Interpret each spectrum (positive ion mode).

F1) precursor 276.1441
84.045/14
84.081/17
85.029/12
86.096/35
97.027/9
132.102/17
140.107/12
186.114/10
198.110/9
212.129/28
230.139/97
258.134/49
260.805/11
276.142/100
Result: Losses from the precursor: H2O to 258.134, CH2O2 to 230.139. Formula candidates: C12H22NO6+ 0.95. Top candidate: [M+H]+ of C12H21NO6. Under C12H22NO6+: main product ions: 258.134 C12H20NO5+, 230.139 C11H20NO4+, 212.129 C11H18NO3+, 140.107 C8H14NO+, 132.102 C6H14NO2+, 86.096 C5H12N+, 85.029 C4H5O2+, 84.081 C5H10N+, 84.045 C4H6NO+. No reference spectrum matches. The spectrum may be mixed. It comes off at 3.7 min. CE 32.

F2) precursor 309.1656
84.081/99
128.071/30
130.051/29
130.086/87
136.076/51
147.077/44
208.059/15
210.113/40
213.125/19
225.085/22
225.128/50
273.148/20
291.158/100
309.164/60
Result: Low-mass fragments fit 147.077 C5H11N2O3+, 130.086 C6H12NO2+, 128.071 C6H10NO2+, 84.081 C5H10N+. Commonly read as 84.081 (lysine or pipecolate immonium), though other structures fit. No formula scored well. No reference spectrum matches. It comes off at 3.5 min. CE 32.

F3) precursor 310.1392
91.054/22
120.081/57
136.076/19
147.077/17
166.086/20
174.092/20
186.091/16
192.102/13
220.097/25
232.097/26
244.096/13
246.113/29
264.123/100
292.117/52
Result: C14H20N3O5+; most likely C14H19N3O5 as [M+H]+. No structure assigned. The spectrum may be mixed. It comes off at 3.6 min. CE 32.
Chance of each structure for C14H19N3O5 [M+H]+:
  tyrosylglutamine, NC(=O)CCC(NC(=O)C(N)Cc1ccc(O)cc1)C(=O)O: 49%
  not listed: 51%
Peaks:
  91.054 C7H7+
  120.081 C8H10N+ loss of C6H10N2O5
  136.076 C8H10NO+ loss of C6H10N2O4
  147.077 C5H11N2O3+ loss of C9H9NO2
  166.086 C9H12NO2+ loss of C5H8N2O3
  174.092 C11H12NO+ loss of C3H8N2O4
  186.091 C12H12NO+ loss of C2H8N2O4
  192.102 C11H14NO2+ loss of C3H6N2O3
  220.097 C12H14NO3+ loss of C2H6N2O2
  232.097 C13H14NO3+ loss of CH6N2O2

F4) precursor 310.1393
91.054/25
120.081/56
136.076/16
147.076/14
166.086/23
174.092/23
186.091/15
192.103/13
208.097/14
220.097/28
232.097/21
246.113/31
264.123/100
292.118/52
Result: C14H20N3O5+; most likely C14H19N3O5 as [M+H]+. No structure assigned. The spectrum may be mixed. It comes off at 3.7 min. CE 32.
Chance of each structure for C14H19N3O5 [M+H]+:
  tyrosylglutamine, NC(=O)CCC(NC(=O)C(N)Cc1ccc(O)cc1)C(=O)O: 49%
  not listed: 51%
Peaks:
  91.054 C7H7+
  120.081 C8H10N+ loss of C6H10N2O5
  136.076 C8H10NO+ loss of C6H10N2O4
  147.076 C5H11N2O3+ loss of C9H9NO2
  166.086 C9H12NO2+ loss of C5H8N2O3
  174.092 C11H12NO+ loss of C3H8N2O4
  186.091 C12H12NO+ loss of C2H8N2O4
  192.103 C11H14NO2+ loss of C3H6N2O3
  208.097 C11H14NO3+ loss of C3H6N2O2
  220.097 C12H14NO3+ loss of C2H6N2O2
  232.097 C13H14NO3+ loss of CH6N2O2

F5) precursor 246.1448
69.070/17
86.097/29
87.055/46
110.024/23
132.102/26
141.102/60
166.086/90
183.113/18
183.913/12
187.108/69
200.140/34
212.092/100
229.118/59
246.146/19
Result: C10H20N3O4+; most likely C10H19N3O4 as [M+H]+. No structure assigned. It comes off at 3.5 min. CE 32.
Chance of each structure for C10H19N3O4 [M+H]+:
  Asparaginyl-Isoleucine, CCC(C)C(NC(=O)C(N)CC(N)=O)C(=O)O: 18%
  Asn-Leu, CC(C)CC(NC(=O)C(N)CC(N)=O)C(=O)O: 4%
  not listed: 78%
Peaks:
  69.070 C5H9+ loss of C5H11N3O4
  86.097 C5H12N+ loss of C5H8N2O4
  87.055 C3H7N2O+ loss of C7H13NO3
  110.024 C5H4NO2+ loss of C5H16N2O2
  132.102 C6H14NO2+ loss of C4H6N2O2
  141.102 C7H13N2O+ loss of C3H7NO3
  166.086 C9H12NO2+ loss of CH8N2O2
  183.113 C9H15N2O2+ loss of CH5NO2
  187.108 C8H15N2O3+ loss of C2H5NO
  200.140 C9H18N3O2+ loss of CH2O2
  229.118 C10H17N2O4+ loss of NH3
  246.146 precursor

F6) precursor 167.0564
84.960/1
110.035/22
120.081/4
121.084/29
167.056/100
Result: The ion is C6H7N4O2+. The spectrum may be mixed. It comes off at 3.5 min. CE 32.

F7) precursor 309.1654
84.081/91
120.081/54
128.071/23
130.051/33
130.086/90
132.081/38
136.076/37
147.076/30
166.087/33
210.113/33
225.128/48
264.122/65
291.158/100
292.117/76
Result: Low-mass fragments fit 166.087 C9H12NO2+, 132.081 C9H10N+, 130.086 C6H12NO2+, 128.071 C6H10NO2+, 84.081 C5H10N+. Commonly read as 84.081 (lysine or pipecolate immonium), though other structures fit. No formula scored well. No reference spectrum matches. It comes off at 3.9 min. CE 32.

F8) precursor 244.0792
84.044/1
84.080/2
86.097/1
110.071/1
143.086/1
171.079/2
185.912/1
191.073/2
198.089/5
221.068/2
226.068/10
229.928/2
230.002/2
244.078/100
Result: The ion is C8H15NNaO6+. It comes off at 3.8 min. CE 32.

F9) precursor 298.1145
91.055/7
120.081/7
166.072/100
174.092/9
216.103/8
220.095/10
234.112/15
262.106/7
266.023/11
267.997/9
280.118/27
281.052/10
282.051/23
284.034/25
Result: Best ion formula, uncertain: C11H16N5O5+. The spectrum may be mixed. It comes off at 3.6 min. CE 32.

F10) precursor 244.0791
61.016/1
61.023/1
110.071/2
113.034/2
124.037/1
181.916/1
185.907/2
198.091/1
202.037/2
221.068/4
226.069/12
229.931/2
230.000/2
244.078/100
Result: C8H15NNaO6+; most likely C8H15NO6 as [M+Na]+. No structure assigned. It comes off at 3.5 min. CE 32.

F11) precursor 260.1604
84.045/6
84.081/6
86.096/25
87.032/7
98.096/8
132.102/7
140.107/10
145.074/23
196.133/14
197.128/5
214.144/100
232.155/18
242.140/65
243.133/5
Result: C11H22N3O4+; most likely C11H21N3O4 as [M+H]+. No structure assigned. The spectrum may be mixed. It comes off at 3.7 min. CE 32.

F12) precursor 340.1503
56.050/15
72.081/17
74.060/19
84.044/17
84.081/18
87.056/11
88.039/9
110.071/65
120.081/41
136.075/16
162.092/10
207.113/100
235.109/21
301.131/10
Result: Tentatively Ser-Phe-Ser, NC(CO)C(=O)NC(Cc1ccccc1)C(=O)NC(CO)C(=O)O or a related isomer (C15H21N3O6, [M+H]+). Likely class: Polypeptides. The spectrum may be mixed. It comes off at 3.8 min. CE 32.
Chance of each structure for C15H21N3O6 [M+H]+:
  Ser-Phe-Ser, NC(CO)C(=O)NC(Cc1ccccc1)C(=O)NC(CO)C(=O)O: 58%
  Phe-Ser-Ser, NC(Cc1ccccc1)C(=O)NC(CO)C(=O)NC(CO)C(=O)O: 3%
  not listed: 39%
Peaks:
  56.050 C3H6N+
  72.081 C4H10N+
  74.060 C3H8NO+
  84.044 C4H6NO+
  84.081 C5H10N+
  87.056 C3H7N2O+
  88.039 C3H6NO2+
  110.071 C5H8N3+
  120.081 C8H10N+
  136.075 C8H10NO+
  162.092 C10H12NO+ loss of C5H10N2O5
  207.113 C11H15N2O2+ loss of C4H7NO4
  235.109 C12H15N2O3+ loss of C3H7NO3

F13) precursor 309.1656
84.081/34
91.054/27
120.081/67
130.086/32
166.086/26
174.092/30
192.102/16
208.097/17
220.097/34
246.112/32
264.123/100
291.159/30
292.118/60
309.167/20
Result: C12H25N2O7+; most likely C12H24N2O7 as [M+H]+. No structure assigned. This scan alone may not settle the call. It comes off at 3.6 min. CE 32.
Chance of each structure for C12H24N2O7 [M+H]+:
  fructosyl-lysine, NC(CCCCNCC(=O)C(O)C(O)C(O)CO)C(=O)O: 20%
  NCCCCC(NCC1(O)OC(CO)C(O)C1O)C(=O)O: 3%
  not listed: 77%
Peaks:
  84.081 C5H10N+
  91.054 C7H7+
  120.081 C8H10N+ loss of C4H15NO7
  130.086 C6H12NO2+ loss of C6H13NO5
  166.086 C9H12NO2+ loss of C3H13NO5
  174.092 C11H12NO+ loss of CH13NO6
  192.102 C11H14NO2+ loss of CH11NO5
  208.097 C11H14NO3+ loss of CH11NO4
  220.097 C12H14NO3+ loss of H11NO4
  309.167 precursor

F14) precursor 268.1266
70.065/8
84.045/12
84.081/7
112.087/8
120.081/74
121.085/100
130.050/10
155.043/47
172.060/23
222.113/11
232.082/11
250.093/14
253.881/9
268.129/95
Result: Low-mass fragments fit 130.050 C5H8NO3+, 112.087 C5H10N3+, 84.081 C5H10N+, 84.045 C4H6NO+, 70.065 C4H8N+. Formula candidates: C10H19N3NaO4+ 0.22. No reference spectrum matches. The spectrum may be mixed. It comes off at 3.5 min. CE 32.

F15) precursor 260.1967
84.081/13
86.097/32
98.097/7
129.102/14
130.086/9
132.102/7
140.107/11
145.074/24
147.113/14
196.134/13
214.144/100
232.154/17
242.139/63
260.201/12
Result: Tentatively H-Lys-Leu-OH, CC(C)CC(NC(=O)C(N)CCCCN)C(=O)O or a related isomer (C12H25N3O3, [M+H]+). This scan alone may not settle the call. It comes off at 3.6 min. CE 32.
Chance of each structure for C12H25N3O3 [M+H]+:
  H-Lys-Leu-OH, CC(C)CC(NC(=O)C(N)CCCCN)C(=O)O: 53%
  Lysyl-Isoleucine, CCC(C)C(NC(=O)C(N)CCCCN)C(=O)O: 4%
  not listed: 43%
Peaks:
  84.081 C5H10N+ loss of C7H16N2O3
  86.097 C5H12N+ loss of C7H14N2O3
  98.097 C6H12N+ loss of C6H14N2O3
  129.102 C6H13N2O+ loss of C6H13NO2
  130.086 C6H12NO2+ loss of C6H14N2O
  132.102 C6H14NO2+ loss of C6H12N2O
  140.107 C8H14NO+ loss of C4H12N2O2
  147.113 C6H15N2O2+ loss of C6H11NO
  196.134 C11H18NO2+ loss of CH8N2O
  214.144 C11H20NO3+ loss of CH6N2

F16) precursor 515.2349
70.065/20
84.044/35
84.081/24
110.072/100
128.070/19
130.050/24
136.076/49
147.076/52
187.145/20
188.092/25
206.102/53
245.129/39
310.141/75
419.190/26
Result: Low-mass fragments fit 147.076 C5H11N2O3+, 136.076 C8H10NO+, 130.050 C5H8NO3+, 128.070 C6H10NO2+, 84.081 C5H10N+, 84.044 C4H6NO+, 70.065 C4H8N+. Commonly read as 136.076 (tyrosine immonium), 84.081 (lysine or pipecolate immonium), 84.044 (glutamate or glutamine fragment), though other structures fit. No formula scored well. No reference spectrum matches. It comes off at 3.7 min. CE 32.

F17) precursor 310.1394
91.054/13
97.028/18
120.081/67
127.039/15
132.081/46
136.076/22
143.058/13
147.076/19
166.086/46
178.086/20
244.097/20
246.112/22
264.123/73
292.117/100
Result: C14H20N3O5+; most likely C14H19N3O5 as [M+H]+. No structure assigned. The spectrum may be mixed. It comes off at 3.8 min. CE 32.
Chance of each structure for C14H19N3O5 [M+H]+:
  tyrosylglutamine, NC(=O)CCC(NC(=O)C(N)Cc1ccc(O)cc1)C(=O)O: 49%
  not listed: 51%
Peaks:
  91.054 C7H7+
  97.028 C5H5O2+
  120.081 C8H10N+ loss of C6H10N2O5
  127.039 C6H7O3+ loss of C8H13N3O2
  132.081 C9H10N+ loss of C5H10N2O5
  136.076 C8H10NO+ loss of C6H10N2O4
  147.076 C5H11N2O3+ loss of C9H9NO2
  166.086 C9H12NO2+ loss of C5H8N2O3
  178.086 C10H12NO2+ loss of C4H8N2O3

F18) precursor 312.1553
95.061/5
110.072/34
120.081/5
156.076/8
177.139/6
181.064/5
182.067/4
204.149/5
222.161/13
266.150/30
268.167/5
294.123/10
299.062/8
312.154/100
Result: C14H22N3O5+; most likely C14H21N3O5 as [M+H]+. No structure assigned. It comes off at 3.6 min. CE 32.
Chance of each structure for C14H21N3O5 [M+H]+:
  O=C(O)CCCCCCC(=O)NC(Cc1cnc[nH]1)C(=O)O (in silico): 11%
  not listed: 89%
Peaks:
  95.061 C5H7N2+
  110.072 C5H8N3+
  120.081 C8H10N+ loss of C6H12N2O5
  156.076 C6H10N3O2+ loss of C8H12O3
  177.139 C11H17N2+ loss of C3H5NO5
  181.064 C13H9O+ loss of CH13N3O4
  222.161 C12H20N3O+ loss of C2H2O4
  266.150 C13H20N3O3+ loss of CH2O2
  312.154 precursor

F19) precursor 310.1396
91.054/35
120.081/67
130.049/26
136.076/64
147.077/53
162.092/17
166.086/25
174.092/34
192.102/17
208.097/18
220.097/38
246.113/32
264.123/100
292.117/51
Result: C14H20N3O5+; most likely C14H19N3O5 as [M+H]+. No structure assigned. The spectrum may be mixed. It comes off at 3.5 min. CE 32.
Chance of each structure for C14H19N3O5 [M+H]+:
  tyrosylglutamine, NC(=O)CCC(NC(=O)C(N)Cc1ccc(O)cc1)C(=O)O: 49%
  not listed: 51%
Peaks:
  91.054 C7H7+
  120.081 C8H10N+ loss of C6H10N2O5
  130.049 C5H8NO3+ loss of C9H12N2O2
  136.076 C8H10NO+ loss of C6H10N2O4
  147.077 C5H11N2O3+ loss of C9H9NO2
  162.092 C10H12NO+ loss of C4H8N2O4
  166.086 C9H12NO2+ loss of C5H8N2O3
  174.092 C11H12NO+ loss of C3H8N2O4
  192.102 C11H14NO2+ loss of C3H6N2O3
  208.097 C11H14NO3+ loss of C3H6N2O2
  220.097 C12H14NO3+ loss of C2H6N2O2

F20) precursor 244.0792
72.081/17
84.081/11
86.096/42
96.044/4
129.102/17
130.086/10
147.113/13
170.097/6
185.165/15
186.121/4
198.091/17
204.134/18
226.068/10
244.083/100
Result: Low-mass fragments fit 170.097 C12H12N+, 130.086 C6H12NO2+, 86.096 C5H12N+, 84.081 C5H10N+, 72.081 C4H10N+. Commonly read as 86.096 (leucine or isoleucine immonium), 84.081 (lysine or pipecolate immonium), though other structures fit. No formula scored well. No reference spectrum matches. The spectrum may be mixed. It comes off at 3.6 min. CE 32.

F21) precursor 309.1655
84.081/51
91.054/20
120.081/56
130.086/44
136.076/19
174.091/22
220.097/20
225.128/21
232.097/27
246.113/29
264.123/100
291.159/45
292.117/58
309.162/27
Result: The ion is C12H25N2O7+. This scan alone may not settle the call. It comes off at 3.7 min. CE 32.

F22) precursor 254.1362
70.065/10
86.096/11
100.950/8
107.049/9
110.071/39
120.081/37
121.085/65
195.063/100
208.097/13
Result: Best ion formula, uncertain: C11H21NNaO4+. It comes off at 3.8 min. CE 32.
Peaks:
  70.065 C4H8N+ loss of C7H13NaO4
  86.096 C5H12N+ loss of C6H9NaO4
  107.049 C7H7O+ loss of C4H14NNaO3
  120.081 C8H10N+ loss of C3H11NaO4
  195.063 C8H12NaO4+ loss of C3H9N

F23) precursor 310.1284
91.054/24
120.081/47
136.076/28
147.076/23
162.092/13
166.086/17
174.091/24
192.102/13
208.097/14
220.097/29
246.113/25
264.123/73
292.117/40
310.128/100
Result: Tentatively O=CC(NC(Cc1ccccc1)C(=O)O)C(O)C(O)C(O)CO (C15H21NO7, [M+H-H2O]+). It comes off at 3.6 min. CE 32.
Chance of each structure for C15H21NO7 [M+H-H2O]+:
  O=CC(NC(Cc1ccccc1)C(=O)O)C(O)C(O)C(O)CO: 68%
  not listed: 32%
Peaks:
  91.054 C7H7+
  120.081 C8H10N+ loss of C7H10O6
  136.076 C8H10NO+ loss of C7H10O5
  162.092 C10H12NO+ loss of C5H8O5
  166.086 C9H12NO2+ loss of C6H8O4
  174.091 C11H12NO+ loss of C4H8O5
  192.102 C11H14NO2+ loss of C4H6O4
  208.097 C11H14NO3+ loss of C4H6O3
  220.097 C12H14NO3+ loss of C3H6O3
  246.113 C14H16NO3+ loss of CH2O2 + H2O
  264.123 C14H18NO4+ loss of CH2O2
  310.128 precursor

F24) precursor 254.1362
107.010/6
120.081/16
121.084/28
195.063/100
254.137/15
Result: Best ion formula, uncertain: C11H21NNaO4+. It comes off at 3.7 min. CE 32.
Peaks:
  107.010 C4H4NaO2+ loss of C7H17NO2
  120.081 C8H10N+ loss of C3H11NaO4
  195.063 C8H12NaO4+ loss of C3H9N
  254.137 precursor

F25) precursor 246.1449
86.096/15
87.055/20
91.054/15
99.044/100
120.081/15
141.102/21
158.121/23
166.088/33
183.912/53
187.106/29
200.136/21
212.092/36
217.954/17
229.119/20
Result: Best ion formula, uncertain: C10H20N3O4+. Likely class: Carboxylic acids and derivatives. The spectrum may be mixed. It comes off at 3.7 min. CE 32.
Chance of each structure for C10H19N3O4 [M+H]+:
  Asparaginyl-Isoleucine, CCC(C)C(NC(=O)C(N)CC(N)=O)C(=O)O: 20%
  Asn-Leu, CC(C)CC(NC(=O)C(N)CC(N)=O)C(=O)O: 16%
  leucylasparagine, CC(C)CC(N)C(=O)NC(CC(N)=O)C(=O)O: 4%
  not listed: 60%
Peaks:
  86.096 C5H12N+ loss of C5H8N2O4
  87.055 C3H7N2O+ loss of C7H13NO3
  91.054 C7H7+ loss of C3H13N3O4
  99.044 C5H7O2+ loss of C5H13N3O2
  120.081 C8H10N+ loss of C2H10N2O4
  141.102 C7H13N2O+ loss of C3H7NO3
  229.119 C10H17N2O4+ loss of NH3

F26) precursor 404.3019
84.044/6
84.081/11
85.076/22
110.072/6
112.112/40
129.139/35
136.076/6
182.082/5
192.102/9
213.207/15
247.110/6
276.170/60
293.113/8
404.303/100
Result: Low-mass fragments fit 136.076 C8H10NO+, 129.139 C7H17N2+, 112.112 C7H14N+, 85.076 C4H9N2+, 84.081 C5H10N+, 84.044 C4H6NO+. Commonly read as 84.081 (lysine or pipecolate immonium), though other structures fit. No formula scored well. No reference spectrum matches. It comes off at 3.6 min. CE 32.

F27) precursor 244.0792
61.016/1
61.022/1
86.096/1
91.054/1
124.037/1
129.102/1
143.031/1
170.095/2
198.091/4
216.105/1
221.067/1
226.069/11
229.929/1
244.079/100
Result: C8H15NNaO6+; most likely C8H15NO6 as [M+Na]+. No structure assigned. This scan alone may not settle the call. It comes off at 3.7 min. CE 32.
Peaks:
  86.096 C5H12N+ loss of C3H3NaO6
  91.054 C7H7+ loss of CH8NNaO6
  124.037 C4H7NNaO2+ loss of C4H8O4
  143.031 C4H8NaO4+ loss of C4H7NO2
  226.069 C8H13NNaO5+ loss of H2O
  244.079 precursor

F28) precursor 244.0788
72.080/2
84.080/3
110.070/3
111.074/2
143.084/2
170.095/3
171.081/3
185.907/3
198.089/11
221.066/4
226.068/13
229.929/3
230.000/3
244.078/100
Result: The ion is C8H15NNaO6+. This scan alone may not settle the call. It comes off at 3.8 min. CE 32.

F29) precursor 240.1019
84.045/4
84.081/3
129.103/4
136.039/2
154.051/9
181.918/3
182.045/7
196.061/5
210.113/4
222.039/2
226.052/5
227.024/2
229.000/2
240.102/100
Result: Low-mass fragments fit 129.103 C6H13N2O+, 84.081 C5H10N+. Commonly read as 84.081 (lysine or pipecolate immonium), though other structures fit. No formula scored well. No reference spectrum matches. It comes off at 3.6 min. CE 32.

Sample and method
Sample origin: Homo sapiens
Mass spectrometer: Thermo Q Exactive HF-X Orbitrap
This injection: material: seminal plasma; clinical group: low semen quality; birth outcome: Not-live birth; chromatography: Reversed phase; Acquity UPLC HSS T3 C18 (100 x 2.1mm, 1.8um); seminal quality: LSQ
Study: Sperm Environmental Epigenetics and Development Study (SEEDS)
